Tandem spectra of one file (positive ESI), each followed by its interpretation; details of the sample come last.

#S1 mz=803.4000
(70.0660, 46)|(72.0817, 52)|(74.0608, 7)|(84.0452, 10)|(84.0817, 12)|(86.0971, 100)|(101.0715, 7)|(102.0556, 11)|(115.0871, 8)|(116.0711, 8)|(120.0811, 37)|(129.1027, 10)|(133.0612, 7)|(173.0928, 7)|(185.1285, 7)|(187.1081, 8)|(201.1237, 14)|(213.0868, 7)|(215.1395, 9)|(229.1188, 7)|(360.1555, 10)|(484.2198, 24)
Low-mass fragments fit 173.0928 C7H13N2O3+, 129.1027 C6H13N2O+, 116.0711 C5H10NO2+, 115.0871 C5H11N2O+, 102.0556 C4H8NO2+, 101.0715 C4H9N2O+, 86.0971 C5H12N+, 84.0817 C5H10N+, 84.0452 C4H6NO+, 74.0608 C3H8NO+, 72.0817 C4H10N+, 70.0660 C4H8N+. Formula: undetermined. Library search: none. tR 7.8 min.

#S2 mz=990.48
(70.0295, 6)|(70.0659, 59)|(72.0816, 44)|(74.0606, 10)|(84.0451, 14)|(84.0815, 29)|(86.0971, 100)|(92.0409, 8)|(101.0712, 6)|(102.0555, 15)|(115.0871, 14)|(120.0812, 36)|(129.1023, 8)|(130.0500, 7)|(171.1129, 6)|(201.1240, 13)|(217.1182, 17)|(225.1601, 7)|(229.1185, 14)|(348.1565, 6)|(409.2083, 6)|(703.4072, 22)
Low-mass fragments fit 130.0500 C5H8NO3+, 115.0871 C5H11N2O+, 102.0555 C4H8NO2+, 101.0712 C4H9N2O+, 86.0971 C5H12N+, 84.0815 C5H10N+, 84.0451 C4H6NO+, 74.0606 C3H8NO+, 72.0816 C4H10N+, 70.0659 C4H8N+, 70.0295 C3H4NO+. Formula: undetermined. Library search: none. tR 7.7 min.

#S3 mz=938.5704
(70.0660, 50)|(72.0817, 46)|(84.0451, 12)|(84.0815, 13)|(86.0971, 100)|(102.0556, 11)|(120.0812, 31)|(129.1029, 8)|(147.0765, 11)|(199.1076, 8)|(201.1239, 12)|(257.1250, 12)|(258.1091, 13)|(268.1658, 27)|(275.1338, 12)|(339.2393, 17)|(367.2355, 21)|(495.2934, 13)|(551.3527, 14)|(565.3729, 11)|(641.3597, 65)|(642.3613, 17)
Low-mass fragments fit 147.0765 C5H11N2O3+, 129.1029 C6H13N2O+, 102.0556 C4H8NO2+, 86.0971 C5H12N+, 84.0815 C5H10N+, 84.0451 C4H6NO+, 72.0817 C4H10N+, 70.0660 C4H8N+. Formula: undetermined. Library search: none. tR 7.8 min.

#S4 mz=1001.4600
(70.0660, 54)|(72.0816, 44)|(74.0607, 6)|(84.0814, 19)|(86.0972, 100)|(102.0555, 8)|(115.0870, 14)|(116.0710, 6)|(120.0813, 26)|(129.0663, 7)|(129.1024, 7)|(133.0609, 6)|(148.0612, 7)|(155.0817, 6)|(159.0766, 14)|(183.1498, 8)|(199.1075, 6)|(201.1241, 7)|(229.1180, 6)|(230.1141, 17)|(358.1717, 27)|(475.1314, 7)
Low-mass fragments fit 159.0766 C6H11N2O3+, 129.0663 C5H9N2O2+, 116.0710 C5H10NO2+, 115.0870 C5H11N2O+, 102.0555 C4H8NO2+, 86.0972 C5H12N+, 84.0814 C5H10N+, 74.0607 C3H8NO+, 72.0816 C4H10N+, 70.0660 C4H8N+. Formula: undetermined. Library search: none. tR 7.7 min.

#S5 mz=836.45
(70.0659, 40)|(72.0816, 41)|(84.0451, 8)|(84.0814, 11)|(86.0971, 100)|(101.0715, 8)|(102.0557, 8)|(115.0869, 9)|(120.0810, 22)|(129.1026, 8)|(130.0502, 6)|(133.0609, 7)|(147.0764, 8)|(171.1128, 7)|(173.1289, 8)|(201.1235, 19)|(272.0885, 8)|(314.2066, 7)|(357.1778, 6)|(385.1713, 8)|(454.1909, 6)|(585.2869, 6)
Low-mass fragments fit 173.1289 C8H17N2O2+, 147.0764 C5H11N2O3+, 130.0502 C5H8NO3+, 129.1026 C6H13N2O+, 115.0869 C5H11N2O+, 102.0557 C4H8NO2+, 101.0715 C4H9N2O+, 86.0971 C5H12N+, 84.0814 C5H10N+, 84.0451 C4H6NO+, 72.0816 C4H10N+, 70.0659 C4H8N+. Formula: undetermined. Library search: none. tR 7.7 min.

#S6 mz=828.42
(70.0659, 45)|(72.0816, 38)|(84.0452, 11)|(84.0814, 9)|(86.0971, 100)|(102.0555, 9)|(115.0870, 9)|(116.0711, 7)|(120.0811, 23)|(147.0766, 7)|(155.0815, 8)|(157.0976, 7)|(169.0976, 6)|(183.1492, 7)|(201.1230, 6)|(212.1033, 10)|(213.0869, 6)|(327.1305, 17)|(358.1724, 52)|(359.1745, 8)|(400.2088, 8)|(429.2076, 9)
Low-mass fragments fit 169.0976 C8H13N2O2+, 157.0976 C7H13N2O2+, 147.0766 C5H11N2O3+, 116.0711 C5H10NO2+, 115.0870 C5H11N2O+, 102.0555 C4H8NO2+, 86.0971 C5H12N+, 84.0814 C5H10N+, 84.0452 C4H6NO+, 72.0816 C4H10N+, 70.0659 C4H8N+. Formula: undetermined. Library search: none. tR 7.8 min.

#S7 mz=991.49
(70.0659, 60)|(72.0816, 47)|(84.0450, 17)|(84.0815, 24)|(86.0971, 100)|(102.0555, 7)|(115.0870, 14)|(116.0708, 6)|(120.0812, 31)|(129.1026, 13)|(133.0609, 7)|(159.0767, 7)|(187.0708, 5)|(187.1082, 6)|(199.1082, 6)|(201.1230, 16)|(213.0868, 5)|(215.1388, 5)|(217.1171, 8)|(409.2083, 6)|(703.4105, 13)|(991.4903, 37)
Low-mass fragments fit 159.0767 C6H11N2O3+, 129.1026 C6H13N2O+, 116.0708 C5H10NO2+, 115.0870 C5H11N2O+, 102.0555 C4H8NO2+, 86.0971 C5H12N+, 84.0815 C5H10N+, 84.0450 C4H6NO+, 72.0816 C4H10N+, 70.0659 C4H8N+. Formula: undetermined. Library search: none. tR 7.7 min.

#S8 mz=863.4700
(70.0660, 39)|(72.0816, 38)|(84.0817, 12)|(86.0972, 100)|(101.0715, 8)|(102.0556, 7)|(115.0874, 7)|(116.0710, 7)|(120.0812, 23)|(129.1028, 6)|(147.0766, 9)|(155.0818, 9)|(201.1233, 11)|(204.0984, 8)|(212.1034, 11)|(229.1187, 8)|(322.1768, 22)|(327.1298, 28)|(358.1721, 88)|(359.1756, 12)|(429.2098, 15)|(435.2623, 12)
Low-mass fragments fit 155.0818 C7H11N2O2+, 147.0766 C5H11N2O3+, 129.1028 C6H13N2O+, 116.0710 C5H10NO2+, 115.0874 C5H11N2O+, 102.0556 C4H8NO2+, 101.0715 C4H9N2O+, 86.0972 C5H12N+, 84.0817 C5H10N+, 72.0816 C4H10N+, 70.0660 C4H8N+. Formula: undetermined. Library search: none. tR 7.8 min.

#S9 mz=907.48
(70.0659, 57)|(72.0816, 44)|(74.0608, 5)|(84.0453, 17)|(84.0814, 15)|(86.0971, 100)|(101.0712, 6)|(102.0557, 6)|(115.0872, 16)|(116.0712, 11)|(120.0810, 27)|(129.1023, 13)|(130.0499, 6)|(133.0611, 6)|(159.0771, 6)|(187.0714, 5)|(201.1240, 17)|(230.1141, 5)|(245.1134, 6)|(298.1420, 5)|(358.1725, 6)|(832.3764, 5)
Low-mass fragments fit 159.0771 C6H11N2O3+, 130.0499 C5H8NO3+, 116.0712 C5H10NO2+, 115.0872 C5H11N2O+, 102.0557 C4H8NO2+, 101.0712 C4H9N2O+, 86.0971 C5H12N+, 84.0814 C5H10N+, 84.0453 C4H6NO+, 74.0608 C3H8NO+, 72.0816 C4H10N+, 70.0659 C4H8N+. Formula: undetermined. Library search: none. tR 7.7 min.

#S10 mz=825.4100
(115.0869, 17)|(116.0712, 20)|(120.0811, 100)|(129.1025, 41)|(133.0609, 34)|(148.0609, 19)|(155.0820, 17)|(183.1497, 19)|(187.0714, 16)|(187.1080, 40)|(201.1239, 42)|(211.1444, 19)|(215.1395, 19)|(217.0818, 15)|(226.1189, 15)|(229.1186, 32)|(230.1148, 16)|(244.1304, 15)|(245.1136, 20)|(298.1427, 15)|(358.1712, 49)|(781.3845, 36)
Low-mass fragments fit 155.0820 C7H11N2O2+, 129.1025 C6H13N2O+, 116.0712 C5H10NO2+, 115.0869 C5H11N2O+. Formula: undetermined. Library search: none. tR 7.7 min.

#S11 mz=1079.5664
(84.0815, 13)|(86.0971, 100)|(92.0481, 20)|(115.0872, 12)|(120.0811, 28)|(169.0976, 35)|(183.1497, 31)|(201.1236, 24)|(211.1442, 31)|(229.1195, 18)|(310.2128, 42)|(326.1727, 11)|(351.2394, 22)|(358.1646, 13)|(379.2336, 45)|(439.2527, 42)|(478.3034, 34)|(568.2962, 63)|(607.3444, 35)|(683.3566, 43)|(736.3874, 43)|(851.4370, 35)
Low-mass fragments fit 169.0976 C8H13N2O2+, 115.0872 C5H11N2O+, 86.0971 C5H12N+, 84.0815 C5H10N+. Formula: undetermined. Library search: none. tR 7.7 min.

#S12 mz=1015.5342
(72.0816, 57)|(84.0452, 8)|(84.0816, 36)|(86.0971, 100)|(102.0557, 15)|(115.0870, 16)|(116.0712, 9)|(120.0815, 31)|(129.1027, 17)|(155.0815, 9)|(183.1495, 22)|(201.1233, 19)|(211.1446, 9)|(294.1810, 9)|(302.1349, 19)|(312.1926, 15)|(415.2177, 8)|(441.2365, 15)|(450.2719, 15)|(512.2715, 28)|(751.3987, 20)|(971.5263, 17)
Low-mass fragments fit 129.1027 C6H13N2O+, 116.0712 C5H10NO2+, 115.0870 C5H11N2O+, 102.0557 C4H8NO2+, 86.0971 C5H12N+, 84.0816 C5H10N+, 84.0452 C4H6NO+, 72.0816 C4H10N+. Formula: undetermined. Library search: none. tR 7.7 min.

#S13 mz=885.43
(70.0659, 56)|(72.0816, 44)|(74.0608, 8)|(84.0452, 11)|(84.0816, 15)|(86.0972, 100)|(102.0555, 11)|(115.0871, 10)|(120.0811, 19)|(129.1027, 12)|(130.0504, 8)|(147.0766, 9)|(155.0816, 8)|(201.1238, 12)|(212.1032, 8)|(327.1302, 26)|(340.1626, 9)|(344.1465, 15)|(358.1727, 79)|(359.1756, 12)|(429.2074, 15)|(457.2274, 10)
Low-mass fragments fit 147.0766 C5H11N2O3+, 130.0504 C5H8NO3+, 129.1027 C6H13N2O+, 115.0871 C5H11N2O+, 102.0555 C4H8NO2+, 86.0972 C5H12N+, 84.0816 C5H10N+, 84.0452 C4H6NO+, 74.0608 C3H8NO+, 72.0816 C4H10N+, 70.0659 C4H8N+. Formula: undetermined. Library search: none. tR 7.7 min.

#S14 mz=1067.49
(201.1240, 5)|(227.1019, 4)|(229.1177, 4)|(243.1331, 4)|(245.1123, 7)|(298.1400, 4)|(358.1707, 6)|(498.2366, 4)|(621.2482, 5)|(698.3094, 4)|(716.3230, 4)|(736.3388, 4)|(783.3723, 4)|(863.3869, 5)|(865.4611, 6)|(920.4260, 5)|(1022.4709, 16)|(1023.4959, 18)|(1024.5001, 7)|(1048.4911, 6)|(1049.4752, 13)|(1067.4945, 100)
Formula: undetermined. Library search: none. tR 7.7 min.

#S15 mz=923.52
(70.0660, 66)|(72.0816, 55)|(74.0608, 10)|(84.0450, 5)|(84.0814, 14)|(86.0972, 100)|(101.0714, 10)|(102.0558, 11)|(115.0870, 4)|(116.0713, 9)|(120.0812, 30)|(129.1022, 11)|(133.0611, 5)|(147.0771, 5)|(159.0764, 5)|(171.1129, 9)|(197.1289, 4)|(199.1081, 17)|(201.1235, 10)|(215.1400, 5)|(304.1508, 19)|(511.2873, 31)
Low-mass fragments fit 159.0764 C6H11N2O3+, 116.0713 C5H10NO2+, 102.0558 C4H8NO2+, 101.0714 C4H9N2O+, 86.0972 C5H12N+, 84.0814 C5H10N+, 74.0608 C3H8NO+, 72.0816 C4H10N+, 70.0660 C4H8N+. Formula: undetermined. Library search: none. tR 7.8 min.

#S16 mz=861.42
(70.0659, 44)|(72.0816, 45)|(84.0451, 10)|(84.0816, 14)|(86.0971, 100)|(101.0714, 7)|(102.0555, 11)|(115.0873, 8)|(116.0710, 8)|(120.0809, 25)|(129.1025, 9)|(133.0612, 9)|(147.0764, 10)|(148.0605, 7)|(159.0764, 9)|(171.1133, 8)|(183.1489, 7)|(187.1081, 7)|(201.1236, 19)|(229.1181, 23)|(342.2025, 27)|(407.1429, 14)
Low-mass fragments fit 171.1133 C8H15N2O2+, 159.0764 C6H11N2O3+, 147.0764 C5H11N2O3+, 129.1025 C6H13N2O+, 116.0710 C5H10NO2+, 115.0873 C5H11N2O+, 102.0555 C4H8NO2+, 101.0714 C4H9N2O+, 86.0971 C5H12N+, 84.0816 C5H10N+, 84.0451 C4H6NO+, 72.0816 C4H10N+, 70.0659 C4H8N+. Formula: undetermined. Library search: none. tR 7.7 min.

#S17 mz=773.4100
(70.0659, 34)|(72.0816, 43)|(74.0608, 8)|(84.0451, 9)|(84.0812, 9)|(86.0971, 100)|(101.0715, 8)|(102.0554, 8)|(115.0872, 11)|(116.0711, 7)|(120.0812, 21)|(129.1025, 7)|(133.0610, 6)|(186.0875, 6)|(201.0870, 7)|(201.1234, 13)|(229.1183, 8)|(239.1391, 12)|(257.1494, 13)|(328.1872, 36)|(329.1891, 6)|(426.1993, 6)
Low-mass fragments fit 129.1025 C6H13N2O+, 116.0711 C5H10NO2+, 115.0872 C5H11N2O+, 102.0554 C4H8NO2+, 101.0715 C4H9N2O+, 86.0971 C5H12N+, 84.0812 C5H10N+, 84.0451 C4H6NO+, 74.0608 C3H8NO+, 72.0816 C4H10N+, 70.0659 C4H8N+. Formula: undetermined. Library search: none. tR 7.8 min.

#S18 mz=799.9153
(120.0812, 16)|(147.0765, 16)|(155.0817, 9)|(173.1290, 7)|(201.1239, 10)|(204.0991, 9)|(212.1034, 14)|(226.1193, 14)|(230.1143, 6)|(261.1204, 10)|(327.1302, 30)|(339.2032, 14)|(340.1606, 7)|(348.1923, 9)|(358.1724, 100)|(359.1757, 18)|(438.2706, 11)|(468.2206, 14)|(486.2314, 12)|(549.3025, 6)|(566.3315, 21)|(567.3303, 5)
Low-mass fragments fit 173.1290 C8H17N2O2+, 147.0765 C5H11N2O3+. Formula: undetermined. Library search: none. tR 7.7 min.

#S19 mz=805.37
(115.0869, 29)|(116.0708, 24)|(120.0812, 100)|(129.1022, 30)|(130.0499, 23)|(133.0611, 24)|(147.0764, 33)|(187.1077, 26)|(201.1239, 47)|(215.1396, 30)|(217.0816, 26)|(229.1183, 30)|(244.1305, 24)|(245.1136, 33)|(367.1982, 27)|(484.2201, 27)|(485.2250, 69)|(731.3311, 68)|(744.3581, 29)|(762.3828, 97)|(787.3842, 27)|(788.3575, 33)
Low-mass fragments fit 147.0764 C5H11N2O3+, 130.0499 C5H8NO3+, 116.0708 C5H10NO2+, 115.0869 C5H11N2O+. Formula: undetermined. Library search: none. tR 7.8 min.

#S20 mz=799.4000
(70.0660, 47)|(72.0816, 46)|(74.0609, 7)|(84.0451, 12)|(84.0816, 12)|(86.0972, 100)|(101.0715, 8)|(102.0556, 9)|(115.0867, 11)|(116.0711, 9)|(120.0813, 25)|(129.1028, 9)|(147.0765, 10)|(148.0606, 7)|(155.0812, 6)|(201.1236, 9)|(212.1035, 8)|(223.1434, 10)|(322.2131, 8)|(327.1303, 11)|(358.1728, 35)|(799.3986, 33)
Low-mass fragments fit 147.0765 C5H11N2O3+, 129.1028 C6H13N2O+, 116.0711 C5H10NO2+, 115.0867 C5H11N2O+, 102.0556 C4H8NO2+, 101.0715 C4H9N2O+, 86.0972 C5H12N+, 84.0816 C5H10N+, 84.0451 C4H6NO+, 74.0609 C3H8NO+, 72.0816 C4H10N+, 70.0660 C4H8N+. Formula: undetermined. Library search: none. tR 7.8 min.

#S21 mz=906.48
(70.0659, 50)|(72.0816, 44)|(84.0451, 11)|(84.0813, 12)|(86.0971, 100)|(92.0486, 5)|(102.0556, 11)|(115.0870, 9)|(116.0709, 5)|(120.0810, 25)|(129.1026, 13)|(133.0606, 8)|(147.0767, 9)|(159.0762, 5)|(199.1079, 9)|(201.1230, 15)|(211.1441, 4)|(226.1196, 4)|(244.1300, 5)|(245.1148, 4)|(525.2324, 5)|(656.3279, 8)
Low-mass fragments fit 147.0767 C5H11N2O3+, 129.1026 C6H13N2O+, 115.0870 C5H11N2O+, 102.0556 C4H8NO2+, 86.0971 C5H12N+, 84.0813 C5H10N+, 84.0451 C4H6NO+, 72.0816 C4H10N+, 70.0659 C4H8N+. Formula: undetermined. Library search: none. tR 7.7 min.

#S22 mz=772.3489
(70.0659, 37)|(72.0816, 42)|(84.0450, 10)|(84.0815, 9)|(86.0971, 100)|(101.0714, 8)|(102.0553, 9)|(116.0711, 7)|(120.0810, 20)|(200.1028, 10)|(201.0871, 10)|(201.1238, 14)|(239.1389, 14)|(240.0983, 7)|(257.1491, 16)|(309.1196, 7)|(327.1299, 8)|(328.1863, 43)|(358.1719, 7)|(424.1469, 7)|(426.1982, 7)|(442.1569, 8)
Low-mass fragments fit 116.0711 C5H10NO2+, 102.0553 C4H8NO2+, 101.0714 C4H9N2O+, 86.0971 C5H12N+, 84.0815 C5H10N+, 84.0450 C4H6NO+, 72.0816 C4H10N+, 70.0659 C4H8N+. Formula: undetermined. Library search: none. tR 7.8 min.

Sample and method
Organism: Nostoc punctiforme
Acquired on: Q Exactive
Preparation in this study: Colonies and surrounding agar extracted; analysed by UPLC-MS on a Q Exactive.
Sample: genotype: wild type; strain: ATCC 29133 (PCC 73102)
Title: Nostoc punctiforme ATCC 29133
MassIVE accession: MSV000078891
